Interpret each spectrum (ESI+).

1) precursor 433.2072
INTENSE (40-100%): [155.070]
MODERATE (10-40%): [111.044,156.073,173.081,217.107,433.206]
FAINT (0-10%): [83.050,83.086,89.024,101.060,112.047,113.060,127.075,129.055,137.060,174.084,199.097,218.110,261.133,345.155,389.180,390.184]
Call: Tentatively 1,4,7,14,17,20-hexaoxacyclohexacosane-8,13,21,26-tetrone, O=C1CCCCC(=O)OCCOCCOC(=O)CCCCC(=O)OCCOCCO1 (C20H32O10, [M+H]+). Likely class: Carboxylic acids and derivatives. (p = 0.67). RT 19 s.
Peaks: m/z 83.050 C5H7O+; m/z 111.044 C6H7O2+; m/z 127.075 C7H11O2+; m/z 129.055 C6H9O3+; m/z 155.070 C8H11O3+; m/z 173.081 C8H13O4+; m/z 217.107 C10H17O5+; m/z 389.180 C18H29O9+ (C2H4O lost); m/z 433.206 precursor
Chance of each structure for C20H32O10 [M+H]+: 1,4,7,14,17,20-hexaoxacyclohexacosane-8,13,21,26-tetrone, O=C1CCCCC(=O)OCCOCCOC(=O)CCCCC(=O)OCCOCCO1 0.67; not listed 0.33

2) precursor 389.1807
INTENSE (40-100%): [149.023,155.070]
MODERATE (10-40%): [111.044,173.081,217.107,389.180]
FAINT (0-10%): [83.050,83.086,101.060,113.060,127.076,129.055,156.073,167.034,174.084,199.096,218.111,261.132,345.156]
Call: Tentatively 1,4,7,14,17-pentaoxacyclotricosane-8,13,18,23-tetrone, O=C1CCCCC(=O)OCCOC(=O)CCCCC(=O)OCCOCCO1 (C18H28O9, [M+H]+). (p = 0.65). RT 19 s.
Peaks: m/z 83.050 C5H7O+; m/z 111.044 C6H7O2+; m/z 127.076 C7H11O2+; m/z 129.055 C6H9O3+; m/z 149.023 C8H5O3+; m/z 155.070 C8H11O3+; m/z 167.034 C8H7O4+; m/z 173.081 C8H13O4+; m/z 217.107 C10H17O5+ (C8H12O4 lost); m/z 345.156 C16H25O8+ (C2H4O lost); m/z 389.180 precursor
Chance of each structure for C18H28O9 [M+H]+: 1,4,7,14,17-pentaoxacyclotricosane-8,13,18,23-tetrone, O=C1CCCCC(=O)OCCOC(=O)CCCCC(=O)OCCOCCO1 0.65; not listed 0.35

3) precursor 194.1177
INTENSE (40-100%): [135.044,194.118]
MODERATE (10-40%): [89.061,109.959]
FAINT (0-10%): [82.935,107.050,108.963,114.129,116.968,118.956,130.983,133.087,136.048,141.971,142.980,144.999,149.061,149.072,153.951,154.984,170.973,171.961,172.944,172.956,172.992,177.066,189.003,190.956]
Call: Ion formula probably C11H16NO2+. (p = 0.60). RT 22 s.
Peaks: m/z 107.050 C7H7O+ (C4H9NO lost); m/z 135.044 C8H7O2+ (C3H9N lost); m/z 194.118 precursor

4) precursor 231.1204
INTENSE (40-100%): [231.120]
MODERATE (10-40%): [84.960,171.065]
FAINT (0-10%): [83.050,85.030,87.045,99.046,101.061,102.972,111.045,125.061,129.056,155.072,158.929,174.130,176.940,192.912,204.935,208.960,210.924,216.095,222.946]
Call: Ion formula probably C9H20NaO5+. This scan alone may not settle the call. RT 23 s.

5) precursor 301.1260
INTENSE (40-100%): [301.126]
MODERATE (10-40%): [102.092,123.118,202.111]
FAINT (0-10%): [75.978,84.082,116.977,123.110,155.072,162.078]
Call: Fragments with one fitting formula: 123.118 C9H15+, 84.082 C5H10N+. RT 24 s.

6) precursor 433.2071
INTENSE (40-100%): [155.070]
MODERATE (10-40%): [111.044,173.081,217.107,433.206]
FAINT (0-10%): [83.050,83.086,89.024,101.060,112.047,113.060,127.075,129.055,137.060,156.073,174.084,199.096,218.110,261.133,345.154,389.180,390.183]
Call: Tentatively 1,4,7,14,17,20-hexaoxacyclohexacosane-8,13,21,26-tetrone, O=C1CCCCC(=O)OCCOCCOC(=O)CCCCC(=O)OCCOCCO1 (C20H32O10, [M+H]+). Likely class: Carboxylic acids and derivatives. (p = 0.67). RT 25 s.
Peaks: m/z 83.050 C5H7O+; m/z 111.044 C6H7O2+; m/z 127.075 C7H11O2+; m/z 129.055 C6H9O3+; m/z 155.070 C8H11O3+; m/z 173.081 C8H13O4+; m/z 217.107 C10H17O5+; m/z 389.180 C18H29O9+ (C2H4O lost); m/z 433.206 precursor
Chance of each structure for C20H32O10 [M+H]+: 1,4,7,14,17,20-hexaoxacyclohexacosane-8,13,21,26-tetrone, O=C1CCCCC(=O)OCCOCCOC(=O)CCCCC(=O)OCCOCCO1 0.67; not listed 0.33

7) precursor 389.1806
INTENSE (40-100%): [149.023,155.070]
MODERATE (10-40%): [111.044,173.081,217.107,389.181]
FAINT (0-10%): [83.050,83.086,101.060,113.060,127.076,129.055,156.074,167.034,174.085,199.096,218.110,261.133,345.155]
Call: Tentatively 1,4,7,14,17-pentaoxacyclotricosane-8,13,18,23-tetrone, O=C1CCCCC(=O)OCCOC(=O)CCCCC(=O)OCCOCCO1 (C18H28O9, [M+H]+). (p = 0.65). RT 25 s.
Peaks: m/z 83.050 C5H7O+; m/z 111.044 C6H7O2+; m/z 127.076 C7H11O2+; m/z 129.055 C6H9O3+; m/z 149.023 C8H5O3+; m/z 155.070 C8H11O3+; m/z 167.034 C8H7O4+; m/z 173.081 C8H13O4+; m/z 217.107 C10H17O5+ (C8H12O4 lost); m/z 345.155 C16H25O8+ (C2H4O lost); m/z 389.181 precursor
Chance of each structure for C18H28O9 [M+H]+: 1,4,7,14,17-pentaoxacyclotricosane-8,13,18,23-tetrone, O=C1CCCCC(=O)OCCOC(=O)CCCCC(=O)OCCOCCO1 0.65; not listed 0.35

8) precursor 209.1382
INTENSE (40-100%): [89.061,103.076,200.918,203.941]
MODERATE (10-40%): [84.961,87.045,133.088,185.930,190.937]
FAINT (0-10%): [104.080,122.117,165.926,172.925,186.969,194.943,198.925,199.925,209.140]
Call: Likely COCCOCCOCCOCCO (C9H20O5, [M+H]+). Likely class: Organooxygen compounds. (p = 0.74). RT 26 s.
Peaks: m/z 87.045 C4H7O2+ (C5H14O3 lost); m/z 89.061 C4H9O2+ (C5H12O3 lost); m/z 103.076 C5H11O2+ (piece *CCOCCOC); m/z 133.088 C6H13O3+ (C3H8O2 lost); m/z 209.140 precursor
Chance of each structure for C9H20O5 [M+H]+: COCCOCCOCCOCCO 0.74; not listed 0.26

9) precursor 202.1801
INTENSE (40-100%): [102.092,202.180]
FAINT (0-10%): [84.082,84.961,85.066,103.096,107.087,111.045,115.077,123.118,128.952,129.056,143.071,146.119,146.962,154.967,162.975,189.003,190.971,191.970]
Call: Tentatively 4-Hydroxy-1-(2-hydroxyethyl)-2,2,6,6-tetramethylpiperidine, CC1(C)CC(O)CC(C)(C)N1CCO (C11H23NO2, [M+H]+). Likely class: Piperidines. (p = 0.69). RT 26 s.
Peaks: m/z 85.066 C5H9O+ (C6H15NO lost); m/z 102.092 C5H12NO+ (C6H12O lost); m/z 123.118 C9H15+ (C2H9NO2 lost); m/z 202.180 precursor
Chance of each structure for C11H23NO2 [M+H]+: 4-Hydroxy-1-(2-hydroxyethyl)-2,2,6,6-tetramethylpiperidine, CC1(C)CC(O)CC(C)(C)N1CCO 0.69; 1-(2-hydroxyethyl)-2,2,5,6-tetramethylpiperidin-4-ol, CC1C(O)CC(C)(C)N(CCO)C1C 0.03; not listed 0.28

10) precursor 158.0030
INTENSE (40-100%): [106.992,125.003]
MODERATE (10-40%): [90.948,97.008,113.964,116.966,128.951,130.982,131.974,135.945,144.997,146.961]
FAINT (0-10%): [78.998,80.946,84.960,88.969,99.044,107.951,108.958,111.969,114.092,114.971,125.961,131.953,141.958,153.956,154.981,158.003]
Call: Reads as inorganic or metal-containing ion. (p = 0.80). RT 26 s.

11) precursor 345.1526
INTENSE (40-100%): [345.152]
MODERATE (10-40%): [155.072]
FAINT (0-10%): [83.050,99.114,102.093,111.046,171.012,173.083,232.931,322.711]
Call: The ion is C14H26NaO8+. Another ion of the same compound would help confirm this. RT 27 s.

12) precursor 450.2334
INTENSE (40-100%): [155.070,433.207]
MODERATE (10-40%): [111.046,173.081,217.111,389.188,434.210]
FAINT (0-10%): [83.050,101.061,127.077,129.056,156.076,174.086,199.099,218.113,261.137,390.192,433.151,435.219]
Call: Likely 1,4,7,14,17,20-hexaoxacyclohexacosane-8,13,21,26-tetrone, O=C1CCCCC(=O)OCCOCCOC(=O)CCCCC(=O)OCCOCCO1 (C20H32O10, [M+NH4]+). Likely class: Carboxylic acids and derivatives. (p = 0.74). RT 27 s.
Peaks: m/z 111.046 C6H7O2+; m/z 155.070 C8H11O3+; m/z 173.081 C8H13O4+; m/z 433.207 C20H33O10+ (NH3 lost)
Chance of each structure for C20H32O10 [M+NH4]+: 1,4,7,14,17,20-hexaoxacyclohexacosane-8,13,21,26-tetrone, O=C1CCCCC(=O)OCCOCCOC(=O)CCCCC(=O)OCCOCCO1 0.74; not listed 0.26

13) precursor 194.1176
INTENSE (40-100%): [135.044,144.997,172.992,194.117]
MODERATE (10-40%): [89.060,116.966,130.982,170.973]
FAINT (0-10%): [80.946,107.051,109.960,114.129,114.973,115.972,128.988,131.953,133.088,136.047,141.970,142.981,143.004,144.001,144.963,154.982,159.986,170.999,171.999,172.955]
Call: Ion formula probably C11H16NO2+. Some main peaks are unassigned, so the spectrum may be mixed. RT 27 s.

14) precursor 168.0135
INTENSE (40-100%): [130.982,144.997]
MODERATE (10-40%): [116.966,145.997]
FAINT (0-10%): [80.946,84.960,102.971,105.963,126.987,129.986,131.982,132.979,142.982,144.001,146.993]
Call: Reads as inorganic or metal-containing ion. This scan alone may not settle the call. (p = 0.78). RT 27 s.

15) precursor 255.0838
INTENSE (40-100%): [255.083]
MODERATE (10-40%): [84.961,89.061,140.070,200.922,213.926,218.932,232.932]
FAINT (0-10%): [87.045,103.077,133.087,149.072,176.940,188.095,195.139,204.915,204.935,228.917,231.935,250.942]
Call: The ion is C10H16NaO6+. Another ion of the same compound would help confirm this. RT 28 s.

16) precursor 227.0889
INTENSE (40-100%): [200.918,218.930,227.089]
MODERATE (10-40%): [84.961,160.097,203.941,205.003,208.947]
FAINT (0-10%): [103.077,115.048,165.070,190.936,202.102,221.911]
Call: Reads as inorganic or metal-containing ion. This scan alone may not settle the call. (p = 0.78). RT 28 s.

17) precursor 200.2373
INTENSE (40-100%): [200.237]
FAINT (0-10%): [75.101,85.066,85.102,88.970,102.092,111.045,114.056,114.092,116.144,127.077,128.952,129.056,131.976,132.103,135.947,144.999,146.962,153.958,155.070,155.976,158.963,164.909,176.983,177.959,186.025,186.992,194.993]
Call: The ion is C13H30N+. This scan alone may not settle the call. RT 28 s.

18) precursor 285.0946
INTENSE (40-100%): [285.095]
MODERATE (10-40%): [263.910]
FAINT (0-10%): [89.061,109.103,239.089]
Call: The ion is C11H18NaO7+. Another ion of the same compound would help confirm this. RT 28 s.

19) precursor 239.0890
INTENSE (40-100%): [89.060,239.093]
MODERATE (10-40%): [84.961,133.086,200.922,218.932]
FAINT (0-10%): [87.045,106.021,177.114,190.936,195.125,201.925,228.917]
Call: Fragments with one fitting formula: 89.060 C4H9O2+, 87.045 C4H7O2+. Commonly read as 89.060 (polyethylene glycol unit), though other structures fit. RT 28 s.

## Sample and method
Species: Homo sapiens
Acquired on: Q Exactive
Study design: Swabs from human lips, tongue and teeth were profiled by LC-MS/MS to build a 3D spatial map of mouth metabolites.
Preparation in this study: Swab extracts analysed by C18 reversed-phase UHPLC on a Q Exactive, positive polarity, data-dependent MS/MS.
Method: C18 RP-UHPLC, Q Exactive, positive mode
Material: mouth swab
Title: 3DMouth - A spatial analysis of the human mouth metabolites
Tags: Human, Swab, Mouth, Teeth
